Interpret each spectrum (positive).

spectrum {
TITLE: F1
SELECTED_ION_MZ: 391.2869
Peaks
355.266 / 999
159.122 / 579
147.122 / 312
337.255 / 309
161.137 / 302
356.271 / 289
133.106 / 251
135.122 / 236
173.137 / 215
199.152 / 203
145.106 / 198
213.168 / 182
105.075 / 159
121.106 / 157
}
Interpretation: Tentative composition C24H39O4+. This scan alone may not settle the call. Some main peaks are unassigned, so the spectrum may be mixed. It comes off at 5.0 min.

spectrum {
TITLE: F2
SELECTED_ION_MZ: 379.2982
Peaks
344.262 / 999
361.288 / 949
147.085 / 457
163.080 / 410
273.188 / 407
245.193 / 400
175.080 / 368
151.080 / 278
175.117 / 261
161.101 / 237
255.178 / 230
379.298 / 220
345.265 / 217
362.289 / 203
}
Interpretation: Tentative composition C22H39N2O3+. Some main peaks are unassigned, so the spectrum may be mixed. It comes off at 5.1 min.

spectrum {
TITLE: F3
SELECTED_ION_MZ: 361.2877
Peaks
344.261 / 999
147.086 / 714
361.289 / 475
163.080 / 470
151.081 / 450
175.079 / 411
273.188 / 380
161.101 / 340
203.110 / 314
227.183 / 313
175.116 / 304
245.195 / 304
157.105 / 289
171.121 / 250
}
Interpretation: Tentative composition C22H37N2O2+. Some main peaks are unassigned, so the spectrum may be mixed. It comes off at 5.1 min.

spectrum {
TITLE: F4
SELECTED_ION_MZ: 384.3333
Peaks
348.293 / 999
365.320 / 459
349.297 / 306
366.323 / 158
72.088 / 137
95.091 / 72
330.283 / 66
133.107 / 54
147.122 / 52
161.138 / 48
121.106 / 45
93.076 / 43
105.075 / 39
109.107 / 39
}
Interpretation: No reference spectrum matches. Formula: undetermined. It comes off at 5.1 min.

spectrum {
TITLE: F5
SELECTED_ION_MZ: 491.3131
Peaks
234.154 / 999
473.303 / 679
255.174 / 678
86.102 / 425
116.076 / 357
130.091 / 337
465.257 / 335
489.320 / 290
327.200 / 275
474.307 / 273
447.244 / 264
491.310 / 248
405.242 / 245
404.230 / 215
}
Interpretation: The ion is C27H43N2O6+. This scan alone may not settle the call. Some main peaks are unassigned, so the spectrum may be mixed. It comes off at 5.1 min.

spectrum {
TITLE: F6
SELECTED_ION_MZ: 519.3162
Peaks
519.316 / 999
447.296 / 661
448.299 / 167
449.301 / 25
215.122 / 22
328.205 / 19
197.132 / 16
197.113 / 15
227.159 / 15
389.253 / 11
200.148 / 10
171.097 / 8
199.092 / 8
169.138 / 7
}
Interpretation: Likely formula C24H48O10 ([M+Na]+, ion C24H48NaO10+). This ion alone may not settle the call. It comes off at 5.1 min.

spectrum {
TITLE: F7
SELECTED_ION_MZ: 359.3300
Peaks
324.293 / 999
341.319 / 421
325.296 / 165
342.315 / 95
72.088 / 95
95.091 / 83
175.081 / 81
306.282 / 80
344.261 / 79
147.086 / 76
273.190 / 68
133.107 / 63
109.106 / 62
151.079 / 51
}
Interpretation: Tentative composition C20H43N2O3+. It comes off at 5.1 min.
Ranked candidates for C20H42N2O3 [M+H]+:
7% NCCCCNC(=O)CCCCCCCCC(O)CCCCCCO (in silico)
6% NCCCCNC(=O)CCCCCCCC(O)CCCCCCCO (in silico)
87% none of these
Peaks:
341.319 = C20H41N2O2+ loss of H2O
324.293 = C20H38NO2+ loss of H2O + NH3
306.282 = C20H36NO+ loss of 2 H2O + NH3

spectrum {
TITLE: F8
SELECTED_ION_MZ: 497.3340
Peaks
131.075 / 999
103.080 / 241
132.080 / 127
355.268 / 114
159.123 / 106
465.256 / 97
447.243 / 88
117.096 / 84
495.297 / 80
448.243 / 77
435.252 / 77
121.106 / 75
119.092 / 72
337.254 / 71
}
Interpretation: Tentative composition C24H49O10+. This ion alone may not settle the call. Some main peaks are unassigned, so the spectrum may be mixed. It comes off at 5.2 min.

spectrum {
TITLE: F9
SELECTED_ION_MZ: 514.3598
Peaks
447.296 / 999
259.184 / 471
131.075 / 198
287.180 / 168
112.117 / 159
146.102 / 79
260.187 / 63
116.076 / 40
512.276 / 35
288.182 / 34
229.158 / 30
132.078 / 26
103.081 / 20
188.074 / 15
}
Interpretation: Likely formula C24H48O10 ([M+NH4]+, ion C24H52NO10+). This scan alone may not settle the call. It comes off at 5.2 min.
Ranked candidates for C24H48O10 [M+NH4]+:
12% CC(O)COC(C)COC(C)COC(C)COC(C)COC(C)COC(C)COC(C)C(=O)O (in silico)
88% none of these
Peaks:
447.296 = C23H43O8+ loss of CH9NO2

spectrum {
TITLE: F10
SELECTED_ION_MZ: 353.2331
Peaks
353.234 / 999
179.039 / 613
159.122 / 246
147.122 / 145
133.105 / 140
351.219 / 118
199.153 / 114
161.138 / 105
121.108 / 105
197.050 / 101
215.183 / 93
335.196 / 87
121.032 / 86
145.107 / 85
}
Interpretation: Tentative composition C20H33O5+. This scan alone may not settle the call. Some main peaks are unassigned, so the spectrum may be mixed. It comes off at 5.2 min.

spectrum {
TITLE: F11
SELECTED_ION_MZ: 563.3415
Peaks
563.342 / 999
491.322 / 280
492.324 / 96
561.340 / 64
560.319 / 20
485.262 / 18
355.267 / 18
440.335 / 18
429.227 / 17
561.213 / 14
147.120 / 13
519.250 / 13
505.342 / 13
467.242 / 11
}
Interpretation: Tentative composition C27H51N2O8S+. This scan alone may not settle the call. It comes off at 5.2 min.
Ranked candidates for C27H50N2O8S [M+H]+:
12% C[N+](C)(C)CC(CC(=O)[O-])OC(=O)CCCCCCCC=CCCCCCCCC(=O)NCCS(=O)(=O)O (in silico)
88% none of these
Peaks:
563.342 = precursor
491.322 = C24H47N2O6S+ loss of C3H4O2
485.262 = C25H41O7S+ loss of C2H10N2O
467.242 = C20H39N2O8S+ loss of C7H12
147.120 = C8H19S+

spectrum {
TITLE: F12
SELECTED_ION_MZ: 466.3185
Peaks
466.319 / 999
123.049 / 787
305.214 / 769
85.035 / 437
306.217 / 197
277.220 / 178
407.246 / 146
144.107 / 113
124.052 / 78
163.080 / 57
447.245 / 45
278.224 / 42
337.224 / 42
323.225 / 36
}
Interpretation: The ion is C26H44NO6+. It comes off at 5.2 min.

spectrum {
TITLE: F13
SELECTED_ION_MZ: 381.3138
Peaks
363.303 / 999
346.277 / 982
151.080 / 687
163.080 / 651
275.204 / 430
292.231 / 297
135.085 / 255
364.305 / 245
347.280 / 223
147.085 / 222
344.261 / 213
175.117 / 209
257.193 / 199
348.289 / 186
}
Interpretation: Tentative composition C22H41N2O3+. This scan alone may not settle the call. Some main peaks are unassigned, so the spectrum may be mixed. It comes off at 5.3 min.

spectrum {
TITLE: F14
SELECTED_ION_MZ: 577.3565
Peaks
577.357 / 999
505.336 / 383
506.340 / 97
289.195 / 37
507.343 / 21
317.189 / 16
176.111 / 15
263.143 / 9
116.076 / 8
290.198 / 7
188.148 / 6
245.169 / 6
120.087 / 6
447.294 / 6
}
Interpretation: Likely formula C27H54O11 ([M+Na]+, ion C27H54NaO11+). Class: Organooxygen compounds. This ion alone may not settle the call. It comes off at 5.4 min.

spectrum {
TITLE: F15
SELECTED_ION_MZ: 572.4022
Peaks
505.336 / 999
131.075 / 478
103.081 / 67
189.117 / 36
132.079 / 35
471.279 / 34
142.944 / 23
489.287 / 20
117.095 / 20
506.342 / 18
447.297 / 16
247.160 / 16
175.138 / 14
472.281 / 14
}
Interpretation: The ion is C27H58NO11+. Class: Organooxygen compounds. This scan alone may not settle the call. It comes off at 5.5 min.
Peaks:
505.336 = C26H49O9+ loss of CH9NO2

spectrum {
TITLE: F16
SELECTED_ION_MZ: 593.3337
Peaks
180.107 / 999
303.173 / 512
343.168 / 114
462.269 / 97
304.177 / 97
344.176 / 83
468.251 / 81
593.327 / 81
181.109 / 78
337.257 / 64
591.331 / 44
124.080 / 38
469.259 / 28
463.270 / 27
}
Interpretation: The ion is C33H45N4O6+. It comes off at 5.5 min.

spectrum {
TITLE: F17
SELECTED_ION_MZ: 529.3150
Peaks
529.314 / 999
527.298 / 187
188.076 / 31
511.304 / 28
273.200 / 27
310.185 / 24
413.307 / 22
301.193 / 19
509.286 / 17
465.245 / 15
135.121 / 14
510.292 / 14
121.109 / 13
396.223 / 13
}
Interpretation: Tentative composition C29H46NaO7+. This scan alone may not settle the call. It comes off at 5.6 min.

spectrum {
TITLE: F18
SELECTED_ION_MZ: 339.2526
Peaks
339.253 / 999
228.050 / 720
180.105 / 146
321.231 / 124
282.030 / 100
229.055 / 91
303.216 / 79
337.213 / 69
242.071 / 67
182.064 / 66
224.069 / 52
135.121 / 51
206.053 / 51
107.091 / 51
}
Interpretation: The ion is C18H36NaO4+. This ion alone may not settle the call. It comes off at 5.6 min.

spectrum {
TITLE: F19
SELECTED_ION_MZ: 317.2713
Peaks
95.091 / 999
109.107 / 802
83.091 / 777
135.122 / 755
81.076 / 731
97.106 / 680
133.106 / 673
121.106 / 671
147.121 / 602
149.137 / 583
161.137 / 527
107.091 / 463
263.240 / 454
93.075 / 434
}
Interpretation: Likely formula C18H36O4 ([M+H]+, ion C18H37O4+). Some main peaks are unassigned, so the spectrum may be mixed. It comes off at 5.6 min.

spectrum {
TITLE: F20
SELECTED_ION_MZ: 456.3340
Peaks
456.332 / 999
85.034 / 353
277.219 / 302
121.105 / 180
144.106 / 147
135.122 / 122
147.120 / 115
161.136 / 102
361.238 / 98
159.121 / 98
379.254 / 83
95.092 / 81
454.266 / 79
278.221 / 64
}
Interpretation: Tentative composition C25H46NO6+. It comes off at 5.6 min.

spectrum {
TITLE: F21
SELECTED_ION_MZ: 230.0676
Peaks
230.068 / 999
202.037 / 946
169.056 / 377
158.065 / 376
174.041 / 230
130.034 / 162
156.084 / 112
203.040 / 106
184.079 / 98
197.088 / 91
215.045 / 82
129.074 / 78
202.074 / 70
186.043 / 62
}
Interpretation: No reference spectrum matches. Ranked ion formulas (unconfirmed): C10H16NOS2+, score 0.69. The first would be C10H15NOS2 as [M+H]+. Under C10H16NOS2+: peaks explained: 202.074 C9H16NS2+, 202.037 C8H12NOS2+, 186.043 C8H12NS2+, 184.079 C9H14NOS+, 174.041 C7H12NS2+, 158.065 C7H12NOS+, 156.084 C8H14NS+, 130.034 C5H8NOS+, 129.074 C7H13S+. Neutral losses: C2H4 to 202.037. It comes off at 5.6 min.

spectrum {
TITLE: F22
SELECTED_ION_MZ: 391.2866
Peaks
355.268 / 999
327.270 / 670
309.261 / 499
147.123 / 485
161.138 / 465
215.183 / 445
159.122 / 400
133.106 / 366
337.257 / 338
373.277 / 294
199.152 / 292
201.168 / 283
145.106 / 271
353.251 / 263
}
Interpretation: The ion is C24H39O4+. This scan alone may not settle the call. Some main peaks are unassigned, so the spectrum may be mixed. It comes off at 5.6 min.

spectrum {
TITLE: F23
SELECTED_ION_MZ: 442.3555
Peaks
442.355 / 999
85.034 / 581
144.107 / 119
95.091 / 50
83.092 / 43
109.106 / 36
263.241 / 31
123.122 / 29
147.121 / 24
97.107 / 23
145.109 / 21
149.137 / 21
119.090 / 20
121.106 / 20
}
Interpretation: Tentative composition C25H48NO5+. It comes off at 5.7 min.

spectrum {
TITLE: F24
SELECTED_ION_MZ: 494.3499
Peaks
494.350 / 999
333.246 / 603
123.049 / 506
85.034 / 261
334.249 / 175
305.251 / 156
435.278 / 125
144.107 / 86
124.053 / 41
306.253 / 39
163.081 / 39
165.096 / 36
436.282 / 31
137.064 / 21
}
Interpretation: Tentative composition C28H48NO6+. This scan alone may not settle the call. It comes off at 5.7 min.

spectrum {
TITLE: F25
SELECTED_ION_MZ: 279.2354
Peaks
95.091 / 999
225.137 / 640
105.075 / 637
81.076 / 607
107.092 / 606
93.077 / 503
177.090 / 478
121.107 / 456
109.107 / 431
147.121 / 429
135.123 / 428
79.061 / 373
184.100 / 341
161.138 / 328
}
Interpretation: Tentative composition C18H31O2+. This ion alone may not settle the call. Some main peaks are unassigned, so the spectrum may be mixed. It comes off at 5.7 min.

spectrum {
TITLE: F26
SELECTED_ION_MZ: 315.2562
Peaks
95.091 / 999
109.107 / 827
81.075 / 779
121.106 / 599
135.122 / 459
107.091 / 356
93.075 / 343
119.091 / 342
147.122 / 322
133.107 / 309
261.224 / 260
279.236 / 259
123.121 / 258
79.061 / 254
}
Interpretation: Likely formula C18H34O4 ([M+H]+, ion C18H35O4+). Some main peaks are unassigned, so the spectrum may be mixed. It comes off at 5.8 min.

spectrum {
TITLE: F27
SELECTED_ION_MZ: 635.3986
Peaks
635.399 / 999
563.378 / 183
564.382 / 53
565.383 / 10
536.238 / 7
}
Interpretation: Likely formula C30H60O12 ([M+Na]+, ion C30H60NaO12+). This ion alone may not settle the call. It comes off at 5.8 min.

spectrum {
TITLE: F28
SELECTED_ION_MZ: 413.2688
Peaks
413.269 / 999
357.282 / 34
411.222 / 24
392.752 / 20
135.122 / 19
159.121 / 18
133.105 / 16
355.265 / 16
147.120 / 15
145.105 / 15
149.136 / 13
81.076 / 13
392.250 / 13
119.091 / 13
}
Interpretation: The ion is C24H38NaO4+. This scan alone may not settle the call. It comes off at 5.8 min.

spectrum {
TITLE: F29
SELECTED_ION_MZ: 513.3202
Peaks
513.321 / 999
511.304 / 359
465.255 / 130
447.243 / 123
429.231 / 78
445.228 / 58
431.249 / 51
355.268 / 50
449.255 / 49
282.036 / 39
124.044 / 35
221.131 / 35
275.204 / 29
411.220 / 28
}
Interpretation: Tentative composition C29H46NaO6+. This scan alone may not settle the call. It comes off at 5.9 min.

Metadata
Organism or sample type: Mus musculus
Mass spectrometer: impact
Infection phase: post
Time: day 3 post-infection
Extract: 50% methanol
Treatment: Trypanosoma cruzi infection (CL+Luc)
Health: Chagas disease (infected)
Latitude and longitude as deposited: 32.84 N, 117.26 W
Method: LC-MS C18 positive ESI, maXis Impact
Material: feces
